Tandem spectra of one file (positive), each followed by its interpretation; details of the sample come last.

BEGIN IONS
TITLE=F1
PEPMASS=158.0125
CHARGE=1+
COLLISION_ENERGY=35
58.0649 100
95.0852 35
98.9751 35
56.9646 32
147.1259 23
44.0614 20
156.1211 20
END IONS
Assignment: Reads as inorganic or metal-containing ion. A better scan would help confirm this. Confidence 0.78. The spectrum may be mixed. Retention 602 s.

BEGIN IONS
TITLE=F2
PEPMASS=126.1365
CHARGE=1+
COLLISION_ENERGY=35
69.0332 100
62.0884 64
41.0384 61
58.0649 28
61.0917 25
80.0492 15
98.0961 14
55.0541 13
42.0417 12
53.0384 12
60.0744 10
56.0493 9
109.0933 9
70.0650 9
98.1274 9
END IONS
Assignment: No confident match or formula. The spectrum may be mixed. Retention 605 s.

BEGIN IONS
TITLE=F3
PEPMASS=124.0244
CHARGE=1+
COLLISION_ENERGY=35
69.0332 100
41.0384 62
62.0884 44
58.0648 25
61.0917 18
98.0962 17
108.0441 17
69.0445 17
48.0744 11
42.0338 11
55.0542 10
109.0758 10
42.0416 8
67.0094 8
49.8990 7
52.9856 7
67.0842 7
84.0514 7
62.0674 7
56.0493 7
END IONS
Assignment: Low-mass fragments fit 69.0445 C3H5N2+. Retention 604 s.

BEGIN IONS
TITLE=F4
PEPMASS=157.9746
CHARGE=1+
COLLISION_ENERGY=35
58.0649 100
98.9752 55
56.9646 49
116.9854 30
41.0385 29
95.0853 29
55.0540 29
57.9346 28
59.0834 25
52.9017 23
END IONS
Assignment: Reads as inorganic or metal-containing ion. A better scan would help confirm this. Confidence 0.78. Retention 605 s.

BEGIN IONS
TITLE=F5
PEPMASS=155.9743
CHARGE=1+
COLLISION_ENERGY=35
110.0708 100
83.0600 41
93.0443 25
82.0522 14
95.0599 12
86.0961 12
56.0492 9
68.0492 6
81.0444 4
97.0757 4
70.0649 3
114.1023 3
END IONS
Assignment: Unknown. Retention 605 s.

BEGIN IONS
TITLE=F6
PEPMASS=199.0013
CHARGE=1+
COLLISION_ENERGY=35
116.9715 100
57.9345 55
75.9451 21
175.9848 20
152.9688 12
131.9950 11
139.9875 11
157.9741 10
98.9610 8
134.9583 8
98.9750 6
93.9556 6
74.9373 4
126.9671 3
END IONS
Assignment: Reads as inorganic or metal-containing ion. Confidence 0.80. Retention 603 s.

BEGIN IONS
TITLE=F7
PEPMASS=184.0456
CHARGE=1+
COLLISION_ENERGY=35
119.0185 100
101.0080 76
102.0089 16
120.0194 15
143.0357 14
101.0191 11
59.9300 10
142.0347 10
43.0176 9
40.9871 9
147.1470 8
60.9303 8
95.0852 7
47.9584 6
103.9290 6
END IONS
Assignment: No annotation. Retention 604 s.

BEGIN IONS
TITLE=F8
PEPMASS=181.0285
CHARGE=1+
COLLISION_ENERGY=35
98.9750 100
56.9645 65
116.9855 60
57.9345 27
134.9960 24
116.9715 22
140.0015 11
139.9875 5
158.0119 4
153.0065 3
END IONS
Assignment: Reads as inorganic or metal-containing ion. Confidence 0.80. Retention 604 s.

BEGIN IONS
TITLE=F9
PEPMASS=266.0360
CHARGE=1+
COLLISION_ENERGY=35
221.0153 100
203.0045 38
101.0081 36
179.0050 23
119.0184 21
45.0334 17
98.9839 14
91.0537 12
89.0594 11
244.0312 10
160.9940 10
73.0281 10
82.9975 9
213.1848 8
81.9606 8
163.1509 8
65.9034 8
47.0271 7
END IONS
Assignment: Low-mass fragments fit 73.0281 C3H5O2+, 45.0334 C2H5O+. Retention 605 s.

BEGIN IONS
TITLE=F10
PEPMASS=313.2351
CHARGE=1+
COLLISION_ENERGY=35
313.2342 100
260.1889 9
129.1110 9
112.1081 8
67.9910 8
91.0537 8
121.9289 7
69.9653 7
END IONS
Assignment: The ion is C16H34NaO4+. Another ion of the same compound would help confirm this. Retention 601 s.

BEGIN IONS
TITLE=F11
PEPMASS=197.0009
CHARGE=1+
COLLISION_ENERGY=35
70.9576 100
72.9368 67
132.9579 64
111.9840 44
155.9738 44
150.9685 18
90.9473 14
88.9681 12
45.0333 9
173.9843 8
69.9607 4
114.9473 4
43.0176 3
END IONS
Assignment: Reads as inorganic or metal-containing ion. Confidence 0.80. Retention 602 s.

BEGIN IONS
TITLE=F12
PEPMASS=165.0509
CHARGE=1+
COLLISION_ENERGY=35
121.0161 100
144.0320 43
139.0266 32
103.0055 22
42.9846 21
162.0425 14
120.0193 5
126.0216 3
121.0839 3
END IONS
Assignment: Probably not a sample metabolite as such: magnesium adduct ion, MgC6H9N2O2+. A better scan would help confirm this. Confidence 0.74. Retention 602 s.

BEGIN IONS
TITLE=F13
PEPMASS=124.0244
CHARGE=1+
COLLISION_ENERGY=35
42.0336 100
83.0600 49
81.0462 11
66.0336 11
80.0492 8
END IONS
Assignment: Unknown. Retention 603 s.

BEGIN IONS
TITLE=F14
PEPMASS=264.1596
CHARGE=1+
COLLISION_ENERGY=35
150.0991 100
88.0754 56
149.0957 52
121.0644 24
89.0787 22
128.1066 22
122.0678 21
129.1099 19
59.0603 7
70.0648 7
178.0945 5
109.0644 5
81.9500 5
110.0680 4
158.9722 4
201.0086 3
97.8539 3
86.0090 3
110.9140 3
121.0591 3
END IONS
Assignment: Ion C15H22NO3+, likely [M+H]+ of C15H21NO3; structure open. Much of the strong signal is not assigned to this ion. Retention 602 s.

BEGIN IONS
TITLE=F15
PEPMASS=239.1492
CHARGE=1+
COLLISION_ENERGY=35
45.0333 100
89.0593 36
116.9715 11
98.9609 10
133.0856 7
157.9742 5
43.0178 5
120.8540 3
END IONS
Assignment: [M+H]+ of C10H22O6; probably pentaethylene glycol, OCCOCCOCCOCCOCCO or a near isomer. Likely class: Organooxygen compounds. Confidence 0.78. Retention 604 s.
Possible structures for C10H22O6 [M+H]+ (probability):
- pentaethylene glycol, OCCOCCOCCOCCOCCO: 48%
- something else: 52%
Peak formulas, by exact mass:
- 133.0856 C6H13O3+
- 89.0593 C4H9O2+
- 45.0333 C2H5O+
- 43.0178 C2H3O+

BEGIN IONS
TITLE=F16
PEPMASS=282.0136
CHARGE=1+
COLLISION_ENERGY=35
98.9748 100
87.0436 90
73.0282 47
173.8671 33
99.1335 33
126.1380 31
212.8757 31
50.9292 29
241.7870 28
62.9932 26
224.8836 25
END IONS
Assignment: Reads as inorganic or metal-containing ion. A better scan would help confirm this. Confidence 0.78. Retention 601 s.

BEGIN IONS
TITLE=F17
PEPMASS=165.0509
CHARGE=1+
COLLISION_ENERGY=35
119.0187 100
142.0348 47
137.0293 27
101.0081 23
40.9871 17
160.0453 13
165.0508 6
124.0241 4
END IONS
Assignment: Probably not a sample metabolite as such: magnesium adduct ion, MgC6H9N2O2+. Confidence 0.76. Retention 601 s.

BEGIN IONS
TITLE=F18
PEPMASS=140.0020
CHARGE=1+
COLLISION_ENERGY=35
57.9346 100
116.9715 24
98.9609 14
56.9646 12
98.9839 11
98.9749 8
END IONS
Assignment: Reads as inorganic or metal-containing ion. Confidence 0.80. Retention 603 s.

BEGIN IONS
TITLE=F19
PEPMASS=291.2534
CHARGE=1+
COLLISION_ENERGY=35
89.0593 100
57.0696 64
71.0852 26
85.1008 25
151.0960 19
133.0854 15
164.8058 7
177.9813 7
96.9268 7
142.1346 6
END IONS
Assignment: [M+H]+ of C16H34O4; probably 2-[2-(2-decoxyethoxy)ethoxy]ethanol, CCCCCCCCCCOCCOCCOCCO or a near isomer. Likely class: Organooxygen compounds. Confidence 0.72. Retention 604 s.
Possible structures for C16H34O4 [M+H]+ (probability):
- 2-[2-(2-decoxyethoxy)ethoxy]ethanol, CCCCCCCCCCOCCOCCOCCO: 72%
- something else: 28%
Peak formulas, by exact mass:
- 151.0960 C6H15O4+
- 85.1008 C6H13+
- 71.0852 C5H11+
- 57.0696 C4H9+

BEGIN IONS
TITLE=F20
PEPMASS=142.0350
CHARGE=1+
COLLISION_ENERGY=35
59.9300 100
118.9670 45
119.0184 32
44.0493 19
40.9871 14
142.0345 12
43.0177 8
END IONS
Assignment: Unassigned. Retention 604 s.

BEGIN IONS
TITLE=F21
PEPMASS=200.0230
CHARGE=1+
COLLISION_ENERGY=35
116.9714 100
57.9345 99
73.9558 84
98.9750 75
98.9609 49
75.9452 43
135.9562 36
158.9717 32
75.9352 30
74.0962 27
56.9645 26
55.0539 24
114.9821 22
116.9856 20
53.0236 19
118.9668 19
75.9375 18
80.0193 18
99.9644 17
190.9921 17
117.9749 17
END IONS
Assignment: Reads as inorganic or metal-containing ion. Confidence 0.80. The spectrum may be mixed. Retention 602 s.

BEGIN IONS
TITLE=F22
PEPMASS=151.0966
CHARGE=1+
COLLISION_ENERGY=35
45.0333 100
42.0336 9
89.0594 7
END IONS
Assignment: [M+H]+ of C6H14O4, probably Triethylene glycol, OCCOCCOCCO. Likely class: Organooxygen compounds. Confidence 0.77. Retention 603 s.
Possible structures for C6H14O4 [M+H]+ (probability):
- Triethylene glycol, OCCOCCOCCO: 77%
- something else: 23%
Peak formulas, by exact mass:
- 89.0594 C4H9O2+ from *CCOCCO
- 45.0333 C2H5O+

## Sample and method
Species: Homo sapiens
Acquired on: Thermo Orbitrap Fusion Lumos Tribrid
Material: bone marrow serum
Clinical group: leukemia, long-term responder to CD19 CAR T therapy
Method: HILIC positive
Treatment: CD19 CAR T cell therapy
Time: day 28 after CAR T infusion
Sample metadata: sample source: Bone marrow serum
Study: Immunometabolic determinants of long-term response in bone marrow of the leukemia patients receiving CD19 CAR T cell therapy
